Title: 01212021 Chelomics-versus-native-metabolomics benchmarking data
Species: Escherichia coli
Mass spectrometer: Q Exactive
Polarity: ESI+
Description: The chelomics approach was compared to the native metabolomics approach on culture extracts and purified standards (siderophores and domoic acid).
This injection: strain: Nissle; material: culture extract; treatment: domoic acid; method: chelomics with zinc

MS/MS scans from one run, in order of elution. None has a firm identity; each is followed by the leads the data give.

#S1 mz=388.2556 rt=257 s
mz=84.0447, i=26
mz=84.0811, i=32
mz=86.0966, i=85
mz=87.0443, i=46, ion=C4H7O2+
mz=89.0599, i=1000, ion=C4H9O2+ (*CCOCCO)
mz=120.0809, i=90
mz=129.1022, i=50
mz=131.0704, i=27
mz=133.0861, i=747, ion=C6H13O3+ (*CCOCCOCCO)
mz=136.0758, i=25
mz=150.0585, i=26
mz=177.1123, i=206, ion=C8H17O4+ (*CCOCCOCCOCCO)
mz=221.1382, i=38
mz=283.1750, i=39
mz=327.2032, i=39
mz=338.6872, i=32
mz=371.2279, i=413, ion=C16H35O9+ (NH3 lost)
Likely Octaethylene glycol, OCCOCCOCCOCCOCCOCCOCCOCCO (C16H34O9, [M+NH4]+). Class: Organooxygen compounds. Estimated probability 0.90.
Ranked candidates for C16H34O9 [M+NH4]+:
  0.90 Octaethylene glycol, OCCOCCOCCOCCOCCOCCOCCOCCO
  0.10 something else

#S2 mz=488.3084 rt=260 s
mz=84.0812, i=55, ion=C5H10N+
mz=86.0966, i=1000, ion=C5H12N+
mz=91.8859, i=51
mz=129.1023, i=249, ion=C6H13N2O+
mz=132.1022, i=162, ion=C6H14NO2+
mz=136.0762, i=74, ion=C8H10NO+
mz=143.0821, i=71, ion=C6H11N2O2+
mz=143.1181, i=242, ion=C7H15N2O+
mz=145.0975, i=200, ion=C6H13N2O2+
mz=157.0974, i=63, ion=C7H13N2O2+
mz=157.1337, i=343, ion=C8H17N2O+
mz=159.0775, i=50, ion=C6H11N2O3+
mz=159.1126, i=189, ion=C7H15N2O2+
mz=171.1133, i=171, ion=C8H15N2O2+
mz=173.0924, i=291, ion=C7H13N2O3+
mz=173.1297, i=132, ion=C8H17N2O2+
mz=183.1132, i=50, ion=C9H15N2O2+
mz=185.1290, i=250, ion=C9H17N2O2+
mz=187.1078, i=269, ion=C8H15N2O3+
mz=187.1439, i=254, ion=C9H19N2O2+
mz=197.1288, i=82, ion=C10H17N2O2+
mz=201.1227, i=66
mz=203.1392, i=83, ion=C9H19N2O3+
mz=215.1403, i=142, ion=C10H19N2O3+
mz=231.1718, i=130, ion=C11H23N2O3+
mz=240.1346, i=470, ion=C11H18N3O3+
mz=244.1304, i=107, ion=C10H18N3O4+
mz=258.1453, i=296, ion=C11H20N3O4+
mz=268.1669, i=131, ion=C13H22N3O3+
mz=286.1769, i=190, ion=C13H24N3O4+
mz=304.1884, i=70
mz=311.2089, i=87, ion=C15H27N4O3+
mz=329.2184, i=186, ion=C15H29N4O4+
mz=339.2037, i=176, ion=C16H27N4O4+
mz=357.2151, i=225
mz=488.3109, i=71, ion=C22H42N5O7+ precursor
Tentative composition C22H42N5O7+. This ion alone may not settle the call. Estimated probability 0.54.

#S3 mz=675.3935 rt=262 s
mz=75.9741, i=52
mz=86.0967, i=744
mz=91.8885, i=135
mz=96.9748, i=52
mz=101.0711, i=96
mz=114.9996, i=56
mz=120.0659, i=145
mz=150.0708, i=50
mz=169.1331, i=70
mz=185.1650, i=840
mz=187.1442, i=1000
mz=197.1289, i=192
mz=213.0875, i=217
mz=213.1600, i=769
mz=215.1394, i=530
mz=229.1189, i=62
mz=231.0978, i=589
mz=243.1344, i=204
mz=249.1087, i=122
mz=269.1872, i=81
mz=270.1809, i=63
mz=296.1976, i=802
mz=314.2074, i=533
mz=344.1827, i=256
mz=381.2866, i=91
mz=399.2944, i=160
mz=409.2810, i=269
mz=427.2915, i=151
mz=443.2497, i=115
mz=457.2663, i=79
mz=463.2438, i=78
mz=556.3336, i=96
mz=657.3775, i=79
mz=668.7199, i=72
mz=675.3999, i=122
Small ions: 120.0659 C4H10NO3+, 101.0711 C4H9N2O+, 86.0967 C5H12N+. Candidate ion formulas, none certain: C30H55N6O11+ (score 0.10, explains 97%).

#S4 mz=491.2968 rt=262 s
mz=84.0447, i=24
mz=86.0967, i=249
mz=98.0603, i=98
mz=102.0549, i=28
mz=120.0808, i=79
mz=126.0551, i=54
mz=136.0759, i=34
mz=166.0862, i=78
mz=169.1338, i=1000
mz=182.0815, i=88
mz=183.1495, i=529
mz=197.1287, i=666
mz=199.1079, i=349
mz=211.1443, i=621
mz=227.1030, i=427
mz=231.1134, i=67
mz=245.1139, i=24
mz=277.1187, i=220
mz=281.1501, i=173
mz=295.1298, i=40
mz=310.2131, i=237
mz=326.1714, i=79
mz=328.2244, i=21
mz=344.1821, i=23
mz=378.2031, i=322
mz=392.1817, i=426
Small ions: 126.0551 C6H8NO2+, 120.0808 C8H10N+, 98.0603 C5H8NO+, 86.0967 C5H12N+.

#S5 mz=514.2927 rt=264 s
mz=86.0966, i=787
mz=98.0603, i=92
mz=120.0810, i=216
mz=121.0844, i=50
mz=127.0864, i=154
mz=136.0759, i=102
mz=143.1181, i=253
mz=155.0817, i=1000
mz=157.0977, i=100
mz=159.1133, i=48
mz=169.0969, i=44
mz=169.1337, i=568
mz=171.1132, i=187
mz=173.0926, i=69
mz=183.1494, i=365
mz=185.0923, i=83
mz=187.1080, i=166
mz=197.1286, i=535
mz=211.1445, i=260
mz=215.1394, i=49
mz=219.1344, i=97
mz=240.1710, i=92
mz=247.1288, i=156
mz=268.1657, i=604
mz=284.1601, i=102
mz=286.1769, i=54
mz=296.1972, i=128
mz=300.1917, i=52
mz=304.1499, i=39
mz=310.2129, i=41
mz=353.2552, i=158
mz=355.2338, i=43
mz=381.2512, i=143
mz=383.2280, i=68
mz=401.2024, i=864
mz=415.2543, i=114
Small ions: 155.0817 C7H11N2O2+, 143.1181 C7H15N2O+, 136.0759 C8H10NO+, 120.0810 C8H10N+, 98.0603 C5H8NO+, 86.0966 C5H12N+.

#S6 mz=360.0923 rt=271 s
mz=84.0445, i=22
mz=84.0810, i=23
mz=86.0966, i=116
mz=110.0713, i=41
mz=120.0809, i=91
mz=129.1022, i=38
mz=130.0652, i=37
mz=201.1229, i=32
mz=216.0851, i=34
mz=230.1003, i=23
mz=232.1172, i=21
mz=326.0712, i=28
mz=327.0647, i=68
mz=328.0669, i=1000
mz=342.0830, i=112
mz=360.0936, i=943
Mass differences fit CH4O to 328.0669. Small ions: 120.0809 C8H10N+, 86.0966 C5H12N+.

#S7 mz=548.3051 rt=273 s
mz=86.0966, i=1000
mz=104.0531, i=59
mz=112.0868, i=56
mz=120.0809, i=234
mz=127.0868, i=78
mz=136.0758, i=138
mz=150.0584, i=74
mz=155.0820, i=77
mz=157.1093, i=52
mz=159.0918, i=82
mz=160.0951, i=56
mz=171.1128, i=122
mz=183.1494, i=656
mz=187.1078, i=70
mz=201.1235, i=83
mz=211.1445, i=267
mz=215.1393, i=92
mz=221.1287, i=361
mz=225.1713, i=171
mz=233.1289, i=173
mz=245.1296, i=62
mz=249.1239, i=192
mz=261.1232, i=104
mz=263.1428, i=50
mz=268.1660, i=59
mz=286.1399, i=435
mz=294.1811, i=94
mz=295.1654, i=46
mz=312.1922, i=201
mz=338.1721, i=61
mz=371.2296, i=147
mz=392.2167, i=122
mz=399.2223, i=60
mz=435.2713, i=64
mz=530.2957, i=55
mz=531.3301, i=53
Small ions: 159.0918 C10H11N2+, 127.0868 C6H11N2O+, 120.0809 C8H10N+, 112.0868 C5H10N3+, 86.0966 C5H12N+.

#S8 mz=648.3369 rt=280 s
mz=84.0446, i=256, ion=C4H6NO+
mz=85.0399, i=103, ion=C3H5N2O+
mz=86.0967, i=151, ion=C5H12N+
mz=101.0710, i=157, ion=C4H9N2O+
mz=110.0717, i=195, ion=C5H8N3+
mz=119.0817, i=455, ion=C4H11N2O2+
mz=120.0812, i=190, ion=C8H10N+
mz=129.0659, i=404, ion=C5H9N2O2+
mz=130.0652, i=386, ion=C9H8N+
mz=132.0808, i=291, ion=C9H10N+
mz=132.1020, i=87, ion=C6H14NO2+
mz=159.0922, i=113, ion=C10H11N2+
mz=169.0762, i=77, ion=C11H9N2+
mz=171.0767, i=74, ion=C7H11N2O3+
mz=187.0867, i=266, ion=C11H11N2O+
mz=195.0764, i=269, ion=C9H11N2O3+
mz=197.1286, i=257, ion=C10H17N2O2+
mz=212.1026, i=186, ion=C9H14N3O3+
mz=230.1138, i=1000, ion=C9H16N3O4+
mz=242.1501, i=663, ion=C11H20N3O3+
mz=243.1342, i=479
mz=254.1137, i=70, ion=C11H16N3O4+
mz=260.1394, i=587, ion=C14H18N3O2+
mz=260.1622, i=227
mz=272.1246, i=81
mz=283.1292, i=315
mz=288.1351, i=688, ion=C15H18N3O3+
mz=335.1798, i=85
mz=343.1994, i=150
mz=344.1826, i=151
mz=361.2091, i=521, ion=C15H29N4O6+
mz=371.1744, i=67
mz=389.1823, i=132
mz=499.2285, i=89
mz=630.3253, i=123, ion=C30H44N7O8+ (H2O lost)
mz=648.3441, i=113
Ion C30H46N7O9+, likely [M+H]+ of C30H45N7O9; structure open. Estimated probability 0.86.
Ranked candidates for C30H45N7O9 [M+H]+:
  0.10 CC(C)CC(NC(=O)C(CCC(N)=O)NC(=O)C(NC(=O)C(Cc1c[nH]c2ccccc12)NC(=O)C(N)C(C)O)C(C)O)C(=O)O (in silico)
  0.90 something else

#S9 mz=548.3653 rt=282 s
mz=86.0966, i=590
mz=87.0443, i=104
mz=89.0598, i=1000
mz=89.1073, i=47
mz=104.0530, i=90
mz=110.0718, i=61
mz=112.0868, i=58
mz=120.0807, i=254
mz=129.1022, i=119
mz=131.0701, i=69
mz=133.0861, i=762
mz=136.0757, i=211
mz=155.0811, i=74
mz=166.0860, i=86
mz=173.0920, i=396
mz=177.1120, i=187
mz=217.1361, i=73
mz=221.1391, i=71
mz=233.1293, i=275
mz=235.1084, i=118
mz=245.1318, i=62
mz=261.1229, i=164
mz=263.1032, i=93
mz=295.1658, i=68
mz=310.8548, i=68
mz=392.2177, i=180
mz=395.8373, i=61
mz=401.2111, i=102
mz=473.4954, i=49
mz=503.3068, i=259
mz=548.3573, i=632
Mass differences fit C2H7N to 503.3068. Small ions: 173.0920 C7H13N2O3+, 120.0807 C8H10N+, 112.0868 C5H10N3+, 89.0598 C4H9O2+, 87.0443 C4H7O2+, 86.0966 C5H12N+.

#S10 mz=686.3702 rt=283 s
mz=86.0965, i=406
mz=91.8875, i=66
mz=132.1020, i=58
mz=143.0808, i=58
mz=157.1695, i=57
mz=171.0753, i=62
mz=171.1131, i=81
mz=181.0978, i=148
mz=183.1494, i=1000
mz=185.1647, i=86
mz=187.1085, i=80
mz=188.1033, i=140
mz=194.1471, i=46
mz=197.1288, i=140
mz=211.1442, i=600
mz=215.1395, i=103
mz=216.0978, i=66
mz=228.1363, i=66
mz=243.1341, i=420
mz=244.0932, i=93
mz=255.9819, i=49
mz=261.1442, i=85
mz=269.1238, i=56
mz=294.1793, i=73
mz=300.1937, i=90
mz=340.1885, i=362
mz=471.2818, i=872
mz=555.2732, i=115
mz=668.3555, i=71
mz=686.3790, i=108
Small ions: 171.1131 C8H15N2O2+, 157.1695 C9H21N2+, 143.0808 C6H11N2O2+, 86.0965 C5H12N+.

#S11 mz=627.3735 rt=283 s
mz=86.0967, i=1000, ion=C5H12N+
mz=91.8867, i=81
mz=120.0806, i=86, ion=C8H10N+
mz=136.0765, i=86, ion=C8H10NO+
mz=141.1025, i=230, ion=C7H13N2O+
mz=169.0974, i=149, ion=C8H13N2O2+
mz=169.1327, i=80
mz=183.1134, i=69, ion=C9H15N2O2+
mz=183.1497, i=857, ion=C10H19N2O+
mz=185.0922, i=81, ion=C8H13N2O3+
mz=197.1283, i=118, ion=C10H17N2O2+
mz=199.1084, i=65, ion=C9H15N2O3+
mz=199.1804, i=163, ion=C11H23N2O+
mz=201.1236, i=167, ion=C9H17N2O3+
mz=211.1444, i=992, ion=C11H19N2O2+
mz=213.0874, i=777, ion=C9H13N2O4+
mz=224.0543, i=98
mz=227.1037, i=127
mz=227.1753, i=98, ion=C12H23N2O2+
mz=229.1199, i=131, ion=C11H13N6+
mz=231.1723, i=72
mz=284.1251, i=680, ion=C12H18N3O5+
mz=298.1747, i=82
mz=324.2290, i=160, ion=C17H30N3O3+
mz=326.1718, i=599, ion=C15H24N3O5+
mz=339.1605, i=67
mz=369.2142, i=461
mz=397.2091, i=296, ion=C18H29N4O6+
mz=399.2615, i=318
mz=411.2601, i=73
mz=439.2560, i=289, ion=C21H35N4O6+
mz=482.2975, i=191, ion=C23H40N5O6+
mz=496.4648, i=68
mz=510.2903, i=235, ion=C24H40N5O7+
mz=552.3383, i=245, ion=C27H46N5O7+ (C2H5NO2 lost)
mz=609.3634, i=69, ion=C29H49N6O8+ (H2O lost)
Tentative composition C29H51N6O9+. Estimated probability 0.60.
Ranked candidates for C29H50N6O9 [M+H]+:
  0.06 CC(C)CC(NC(=O)C(CC(C)C)NC(=O)C1CCCN1C(=O)C1CCCN1C(=O)C(N)CO)C(=O)NC(C(=O)O)C(C)O
  0.05 CCC(C)C(NC(=O)C(NC(=O)C(CC(C)C)NC(=O)C(CC(=O)O)NC(=O)C1CCCN1C(=O)C(C)N)C(C)C)C(=O)O (in silico)
  0.05 CCC(C)C(NC(=O)C(N)C(C)C)C(=O)NC(CC(=O)N1CCCC1)C(=O)NC(CC(=O)O)C(=O)NC(CC(C)C)C(=O)O
  0.03 CCC(C)C(NC(=O)C(CC(=O)O)NC(=O)C(NC(=O)C1CCCN1C(=O)C(N)C(C)C)C(C)CC)C(=O)NC(C)C(=O)O (in silico)
  0.81 something else

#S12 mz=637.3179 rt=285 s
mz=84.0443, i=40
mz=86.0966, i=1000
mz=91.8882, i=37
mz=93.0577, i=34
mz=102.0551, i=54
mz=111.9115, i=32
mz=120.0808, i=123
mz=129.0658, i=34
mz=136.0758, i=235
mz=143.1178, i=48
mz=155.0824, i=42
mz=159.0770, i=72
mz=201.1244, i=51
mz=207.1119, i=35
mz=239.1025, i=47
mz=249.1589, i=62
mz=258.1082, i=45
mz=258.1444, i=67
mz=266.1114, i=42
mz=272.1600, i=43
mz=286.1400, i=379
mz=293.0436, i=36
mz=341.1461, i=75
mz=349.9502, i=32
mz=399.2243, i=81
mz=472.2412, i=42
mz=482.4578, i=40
Small ions: 120.0808 C8H10N+, 102.0551 C4H8NO2+, 86.0966 C5H12N+.

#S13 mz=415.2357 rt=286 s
mz=84.0446, i=43, ion=C4H6NO+
mz=84.0810, i=32
mz=86.0966, i=537, ion=C5H12N+
mz=91.8895, i=31
mz=98.0601, i=27
mz=110.0713, i=84, ion=C5H8N3+
mz=120.0808, i=120, ion=C8H10N+
mz=129.1023, i=56, ion=C6H13N2O+
mz=130.0499, i=28
mz=130.0653, i=24
mz=132.0804, i=36
mz=132.1021, i=22
mz=136.0757, i=44, ion=C8H10NO+
mz=143.1182, i=23
mz=146.0612, i=25
mz=159.0916, i=63, ion=C10H11N2+
mz=170.0600, i=39
mz=183.1494, i=590, ion=C10H19N2O+
mz=188.0710, i=271, ion=C11H10NO2+
mz=205.0972, i=239, ion=C11H13N2O2+
mz=211.0864, i=22
mz=211.1441, i=362, ion=C11H19N2O2+
mz=217.1363, i=25
mz=272.1763, i=37
mz=302.1156, i=52
mz=302.1501, i=1000, ion=C16H20N3O3+
mz=305.7104, i=24
mz=318.1820, i=49, ion=C17H24N3O3+ (C5H7NO lost)
mz=415.2348, i=296, ion=C22H31N4O4+ precursor
[M+H]+ of C22H30N4O4; a weak lead is CC(C)CC(N)C(=O)N1CCCC1C(=O)NC(Cc1c[nH]c2ccccc12)C(=O)O or something close to it. Class: Carboxylic acids and derivatives. Estimated probability 0.52.
Ranked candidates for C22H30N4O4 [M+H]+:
  0.16 CC(C)CC(N)C(=O)N1CCCC1C(=O)NC(Cc1c[nH]c2ccccc12)C(=O)O
  0.84 something else

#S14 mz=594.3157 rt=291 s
mz=86.0966, i=873, ion=C5H12N+
mz=87.0443, i=72, ion=C4H7O2+
mz=89.0595, i=51, ion=C4H9O2+
mz=91.8872, i=171
mz=110.0716, i=61, ion=C5H8N3+
mz=120.0810, i=629, ion=C8H10N+
mz=127.0867, i=52, ion=C6H11N2O+
mz=136.0758, i=1000, ion=C8H10NO+
mz=151.9170, i=49
mz=159.0769, i=105, ion=C6H11N2O3+
mz=169.0983, i=70, ion=C8H13N2O2+
mz=169.1342, i=54, ion=C9H17N2O+
mz=173.1283, i=163, ion=C8H17N2O2+
mz=187.0721, i=91, ion=C7H11N2O4+
mz=187.1080, i=799, ion=C8H15N2O3+
mz=201.1241, i=138, ion=C9H17N2O3+
mz=215.1029, i=675, ion=C9H15N2O4+
mz=233.1656, i=119, ion=C14H21N2O+
mz=245.1856, i=66, ion=C12H25N2O3+
mz=249.1239, i=177, ion=C13H17N2O3+
mz=249.1603, i=162, ion=C14H21N2O2+
mz=261.1594, i=95, ion=C15H21N2O2+
mz=267.1336, i=211, ion=C13H19N2O4+
mz=283.1653, i=80, ion=C14H23N2O4+
mz=293.1108, i=59
mz=305.1147, i=56, ion=C15H17N2O5+
mz=307.7427, i=59
mz=317.1535, i=60, ion=C22H21O2+
mz=328.1875, i=331, ion=C15H26N3O5+
mz=350.1345, i=383, ion=C16H20N3O6+
mz=353.7117, i=49
mz=362.2082, i=144, ion=C19H28N3O4+
mz=435.2218, i=60
mz=463.2191, i=68, ion=C22H31N4O7+
mz=536.6597, i=56
mz=576.3055, i=73, ion=C28H42N5O8+ (H2O lost)
Ion C28H44N5O9+, likely [M+H]+ of C28H43N5O9; structure open. Estimated probability 0.85.

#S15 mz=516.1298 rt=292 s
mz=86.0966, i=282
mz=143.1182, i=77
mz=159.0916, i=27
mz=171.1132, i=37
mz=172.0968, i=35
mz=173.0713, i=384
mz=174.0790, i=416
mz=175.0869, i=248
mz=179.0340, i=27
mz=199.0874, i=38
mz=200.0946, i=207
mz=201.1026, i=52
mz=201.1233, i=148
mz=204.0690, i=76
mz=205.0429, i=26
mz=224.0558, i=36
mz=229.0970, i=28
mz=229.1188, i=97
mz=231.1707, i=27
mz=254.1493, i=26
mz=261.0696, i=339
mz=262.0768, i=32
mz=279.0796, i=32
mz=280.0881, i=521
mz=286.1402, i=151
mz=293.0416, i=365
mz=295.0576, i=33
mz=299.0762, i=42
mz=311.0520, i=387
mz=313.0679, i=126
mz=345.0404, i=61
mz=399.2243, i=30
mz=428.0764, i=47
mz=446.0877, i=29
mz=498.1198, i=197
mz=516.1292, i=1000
Mass differences fit H2O to 498.1198. Small ions: 159.0916 C10H11N2+, 143.1182 C7H15N2O+, 86.0966 C5H12N+. Candidate ion formulas, none certain: C20H26N3O11S+ (score 0.33, explains 100%).

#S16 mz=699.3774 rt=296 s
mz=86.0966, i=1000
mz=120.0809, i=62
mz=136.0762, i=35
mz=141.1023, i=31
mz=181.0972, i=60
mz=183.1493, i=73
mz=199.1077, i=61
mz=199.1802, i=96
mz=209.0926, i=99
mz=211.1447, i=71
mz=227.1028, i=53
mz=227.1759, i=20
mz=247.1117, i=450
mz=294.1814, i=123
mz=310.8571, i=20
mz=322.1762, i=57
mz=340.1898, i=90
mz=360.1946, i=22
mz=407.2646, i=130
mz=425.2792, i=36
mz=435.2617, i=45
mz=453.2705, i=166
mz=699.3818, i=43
Small ions: 120.0809 C8H10N+, 86.0966 C5H12N+.
